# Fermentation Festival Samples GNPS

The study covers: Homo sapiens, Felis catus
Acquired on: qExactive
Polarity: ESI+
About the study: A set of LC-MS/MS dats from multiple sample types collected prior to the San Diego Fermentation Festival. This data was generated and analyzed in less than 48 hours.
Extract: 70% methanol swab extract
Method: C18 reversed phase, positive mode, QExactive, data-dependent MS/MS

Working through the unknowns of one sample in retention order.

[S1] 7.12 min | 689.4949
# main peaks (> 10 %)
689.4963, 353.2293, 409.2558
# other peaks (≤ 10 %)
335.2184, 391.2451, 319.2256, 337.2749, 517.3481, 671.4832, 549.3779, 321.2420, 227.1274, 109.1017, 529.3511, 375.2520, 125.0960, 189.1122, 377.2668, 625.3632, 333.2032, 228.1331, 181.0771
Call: Not annotated.

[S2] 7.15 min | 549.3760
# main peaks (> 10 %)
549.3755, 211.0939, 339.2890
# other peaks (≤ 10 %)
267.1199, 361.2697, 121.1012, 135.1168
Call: No confident match or formula.

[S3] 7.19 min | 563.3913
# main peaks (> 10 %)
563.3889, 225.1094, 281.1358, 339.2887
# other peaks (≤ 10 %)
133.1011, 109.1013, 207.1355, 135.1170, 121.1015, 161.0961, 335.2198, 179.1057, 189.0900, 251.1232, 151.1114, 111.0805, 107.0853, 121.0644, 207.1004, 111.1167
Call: By mass alone: 135.1170 C10H15+, 133.1011 C10H13+, 109.1013 C8H13+.

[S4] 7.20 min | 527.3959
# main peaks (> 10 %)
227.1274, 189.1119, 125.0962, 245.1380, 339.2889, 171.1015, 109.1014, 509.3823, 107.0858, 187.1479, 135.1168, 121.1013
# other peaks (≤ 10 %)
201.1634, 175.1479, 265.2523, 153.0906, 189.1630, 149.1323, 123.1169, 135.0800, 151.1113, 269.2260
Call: By mass alone: 171.1015 C9H15O3+, 149.1323 C11H17+, 135.1168 C10H15+, 125.0962 C8H13O+, 123.1169 C9H15+, 109.1014 C8H13+, 107.0858 C8H11+.

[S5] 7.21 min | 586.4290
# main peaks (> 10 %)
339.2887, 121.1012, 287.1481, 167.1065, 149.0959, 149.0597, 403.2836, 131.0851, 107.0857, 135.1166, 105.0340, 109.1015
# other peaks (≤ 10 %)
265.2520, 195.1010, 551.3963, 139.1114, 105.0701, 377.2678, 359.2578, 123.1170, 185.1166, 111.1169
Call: By mass alone: 149.0959 C10H13O+, 135.1166 C10H15+, 131.0851 C10H11+, 109.1015 C8H13+, 107.0857 C8H11+, 105.0701 C8H9+.

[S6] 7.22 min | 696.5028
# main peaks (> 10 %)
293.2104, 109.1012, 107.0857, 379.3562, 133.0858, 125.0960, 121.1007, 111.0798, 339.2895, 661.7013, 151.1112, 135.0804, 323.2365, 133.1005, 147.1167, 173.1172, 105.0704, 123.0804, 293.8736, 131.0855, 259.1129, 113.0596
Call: By mass alone: 173.1172 C9H17O3+, 147.1167 C11H15+, 135.0804 C9H11O+, 133.1005 C10H13+, 133.0858 C6H13O3+, 131.0855 C10H11+, 125.0960 C8H13O+, 123.0804 C8H11O+, 113.0596 C6H9O2+, 109.1012 C8H13+, 107.0857 C8H11+, 105.0704 C8H9+. Often a marker: 133.0858 (polyethylene glycol unit); isomers are possible.

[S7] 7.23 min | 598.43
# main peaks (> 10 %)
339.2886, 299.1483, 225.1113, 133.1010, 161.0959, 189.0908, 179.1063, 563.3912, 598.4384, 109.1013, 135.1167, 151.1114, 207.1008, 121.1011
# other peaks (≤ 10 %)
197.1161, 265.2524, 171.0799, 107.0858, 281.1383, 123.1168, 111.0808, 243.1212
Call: By mass alone: 151.1114 C10H15O+, 135.1167 C10H15+, 133.1010 C10H13+, 123.1168 C9H15+, 111.0808 C7H11O+, 109.1013 C8H13+, 107.0858 C8H11+.

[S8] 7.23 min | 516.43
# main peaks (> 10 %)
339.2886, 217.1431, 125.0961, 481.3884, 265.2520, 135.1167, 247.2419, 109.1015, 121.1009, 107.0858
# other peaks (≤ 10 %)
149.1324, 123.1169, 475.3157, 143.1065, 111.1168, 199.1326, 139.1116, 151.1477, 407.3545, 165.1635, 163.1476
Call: By mass alone: 149.1324 C11H17+, 143.1065 C8H15O2+, 135.1167 C10H15+, 125.0961 C8H13O+, 123.1169 C9H15+, 111.1168 C8H15+, 109.1015 C8H13+, 107.0858 C8H11+.

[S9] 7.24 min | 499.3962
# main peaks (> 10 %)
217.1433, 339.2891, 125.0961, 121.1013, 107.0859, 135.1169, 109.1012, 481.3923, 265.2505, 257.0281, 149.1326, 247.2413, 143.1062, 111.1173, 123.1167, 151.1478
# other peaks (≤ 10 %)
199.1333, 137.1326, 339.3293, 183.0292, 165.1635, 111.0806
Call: By mass alone: 165.1635 C12H21+, 151.1478 C11H19+, 149.1326 C11H17+, 137.1326 C10H17+, 135.1169 C10H15+, 125.0961 C8H13O+, 123.1167 C9H15+, 111.1173 C8H15+, 109.1012 C8H13+, 107.0859 C8H11+.

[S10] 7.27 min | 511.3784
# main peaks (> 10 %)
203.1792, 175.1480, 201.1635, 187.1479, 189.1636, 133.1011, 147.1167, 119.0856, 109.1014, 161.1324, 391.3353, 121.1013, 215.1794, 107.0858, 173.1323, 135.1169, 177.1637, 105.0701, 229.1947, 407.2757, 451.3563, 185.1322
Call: By mass alone: 173.1323 C13H17+, 161.1324 C12H17+, 147.1167 C11H15+, 135.1169 C10H15+, 133.1011 C10H13+, 119.0856 C9H11+, 109.1014 C8H13+, 107.0858 C8H11+, 105.0701 C8H9+.

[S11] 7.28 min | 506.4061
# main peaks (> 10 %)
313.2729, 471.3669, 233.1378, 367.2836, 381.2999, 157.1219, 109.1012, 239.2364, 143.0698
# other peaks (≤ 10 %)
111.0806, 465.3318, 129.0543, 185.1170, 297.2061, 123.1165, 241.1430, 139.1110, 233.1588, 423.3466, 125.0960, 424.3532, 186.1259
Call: By mass alone: 129.0543 C6H9O3+, 111.0806 C7H11O+, 109.1012 C8H13+.

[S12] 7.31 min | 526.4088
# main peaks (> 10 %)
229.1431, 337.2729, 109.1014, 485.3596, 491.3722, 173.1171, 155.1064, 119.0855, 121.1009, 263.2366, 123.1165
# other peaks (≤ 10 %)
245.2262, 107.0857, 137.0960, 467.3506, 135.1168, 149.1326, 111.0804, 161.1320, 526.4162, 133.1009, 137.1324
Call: By mass alone: 173.1171 C9H17O3+, 161.1320 C12H17+, 155.1064 C9H15O2+, 149.1326 C11H17+, 137.0960 C9H13O+, 135.1168 C10H15+, 123.1165 C9H15+, 119.0855 C9H11+, 111.0804 C7H11O+, 109.1014 C8H13+, 107.0857 C8H11+.

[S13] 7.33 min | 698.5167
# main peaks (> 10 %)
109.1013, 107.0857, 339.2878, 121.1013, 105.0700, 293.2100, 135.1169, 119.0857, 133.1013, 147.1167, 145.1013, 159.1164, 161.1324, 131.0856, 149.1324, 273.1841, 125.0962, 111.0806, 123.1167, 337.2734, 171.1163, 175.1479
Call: By mass alone: 171.1163 C13H15+, 161.1324 C12H17+, 159.1164 C12H15+, 149.1324 C11H17+, 147.1167 C11H15+, 145.1013 C11H13+, 135.1169 C10H15+, 133.1013 C10H13+, 131.0856 C10H11+, 125.0962 C8H13O+, 123.1167 C9H15+, 119.0857 C9H11+, 111.0806 C7H11O+, 109.1013 C8H13+, 107.0857 C8H11+, 105.0700 C8H9+.

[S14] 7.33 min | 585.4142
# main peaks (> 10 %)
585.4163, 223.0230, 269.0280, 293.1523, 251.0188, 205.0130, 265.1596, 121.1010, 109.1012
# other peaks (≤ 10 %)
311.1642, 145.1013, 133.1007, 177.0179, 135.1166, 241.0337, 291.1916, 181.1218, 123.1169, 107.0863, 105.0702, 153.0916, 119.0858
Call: By mass alone: 153.0916 C9H13O2+, 145.1013 C11H13+, 135.1166 C10H15+, 133.1007 C10H13+, 123.1169 C9H15+, 119.0858 C9H11+, 109.1012 C8H13+, 105.0702 C8H9+.

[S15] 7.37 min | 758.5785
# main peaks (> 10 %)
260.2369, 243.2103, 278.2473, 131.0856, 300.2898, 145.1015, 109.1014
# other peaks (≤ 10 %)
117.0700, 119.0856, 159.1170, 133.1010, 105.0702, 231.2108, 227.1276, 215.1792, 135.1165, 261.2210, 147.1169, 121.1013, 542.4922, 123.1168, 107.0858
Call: By mass alone: 159.1170 C12H15+, 145.1015 C11H13+, 133.1010 C10H13+, 131.0856 C10H11+, 119.0856 C9H11+, 117.0700 C9H9+, 109.1014 C8H13+, 105.0702 C8H9+.

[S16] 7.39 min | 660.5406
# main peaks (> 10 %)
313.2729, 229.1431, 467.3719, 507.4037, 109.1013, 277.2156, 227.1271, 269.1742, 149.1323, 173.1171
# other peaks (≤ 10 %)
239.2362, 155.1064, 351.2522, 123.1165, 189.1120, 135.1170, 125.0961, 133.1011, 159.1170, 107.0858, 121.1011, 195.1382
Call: By mass alone: 173.1171 C9H17O3+, 155.1064 C9H15O2+, 149.1323 C11H17+, 135.1170 C10H15+, 133.1011 C10H13+, 125.0961 C8H13O+, 123.1165 C9H15+, 109.1013 C8H13+.

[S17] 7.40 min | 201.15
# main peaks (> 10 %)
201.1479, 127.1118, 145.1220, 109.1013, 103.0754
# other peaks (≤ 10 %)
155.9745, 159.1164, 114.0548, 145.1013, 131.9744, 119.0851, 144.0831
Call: By mass alone: 145.1220 C8H17O2+, 127.1118 C8H15O+, 109.1013 C8H13+, 103.0754 C5H11O2+.

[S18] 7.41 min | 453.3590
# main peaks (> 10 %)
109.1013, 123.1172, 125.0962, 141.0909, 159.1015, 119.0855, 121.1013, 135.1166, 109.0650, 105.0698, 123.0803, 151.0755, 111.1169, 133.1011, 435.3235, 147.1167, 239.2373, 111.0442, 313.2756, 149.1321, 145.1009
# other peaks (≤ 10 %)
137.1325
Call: By mass alone: 159.1015 C8H15O3+, 149.1321 C11H17+, 147.1167 C11H15+, 145.1009 C11H13+, 141.0909 C8H13O2+, 137.1325 C10H17+, 135.1166 C10H15+, 133.1011 C10H13+, 125.0962 C8H13O+, 123.1172 C9H15+, 123.0803 C8H11O+, 119.0855 C9H11+, 111.1169 C8H15+, 111.0442 C6H7O2+, 109.1013 C8H13+, 109.0650 C7H9O+, 105.0698 C8H9+.

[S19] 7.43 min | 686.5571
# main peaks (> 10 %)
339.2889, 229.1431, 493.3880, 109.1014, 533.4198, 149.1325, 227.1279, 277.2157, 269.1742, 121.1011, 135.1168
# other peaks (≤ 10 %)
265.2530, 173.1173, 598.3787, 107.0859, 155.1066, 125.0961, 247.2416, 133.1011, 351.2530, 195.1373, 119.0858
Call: By mass alone: 173.1173 C9H17O3+, 155.1066 C9H15O2+, 149.1325 C11H17+, 135.1168 C10H15+, 133.1011 C10H13+, 125.0961 C8H13O+, 109.1014 C8H13+, 107.0859 C8H11+.

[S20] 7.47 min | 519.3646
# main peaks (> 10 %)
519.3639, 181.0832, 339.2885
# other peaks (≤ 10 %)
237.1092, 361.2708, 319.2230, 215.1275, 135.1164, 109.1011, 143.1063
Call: Unknown.

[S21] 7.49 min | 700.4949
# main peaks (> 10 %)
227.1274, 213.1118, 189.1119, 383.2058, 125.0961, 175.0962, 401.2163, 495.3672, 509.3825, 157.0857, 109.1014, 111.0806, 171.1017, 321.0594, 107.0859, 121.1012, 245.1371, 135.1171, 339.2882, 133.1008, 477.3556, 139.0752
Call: By mass alone: 171.1017 C9H15O3+, 157.0857 C8H13O3+, 135.1171 C10H15+, 133.1008 C10H13+, 125.0961 C8H13O+, 111.0806 C7H11O+, 109.1014 C8H13+, 107.0859 C8H11+.

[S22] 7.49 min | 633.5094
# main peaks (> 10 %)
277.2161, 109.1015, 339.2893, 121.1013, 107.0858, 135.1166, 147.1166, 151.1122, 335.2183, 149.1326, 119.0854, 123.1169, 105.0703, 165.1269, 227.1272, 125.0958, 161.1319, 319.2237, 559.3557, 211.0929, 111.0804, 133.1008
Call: By mass alone: 161.1319 C12H17+, 151.1122 C10H15O+, 149.1326 C11H17+, 147.1166 C11H15+, 135.1166 C10H15+, 133.1008 C10H13+, 125.0958 C8H13O+, 123.1169 C9H15+, 119.0854 C9H11+, 111.0804 C7H11O+, 109.1015 C8H13+, 107.0858 C8H11+, 105.0703 C8H9+.
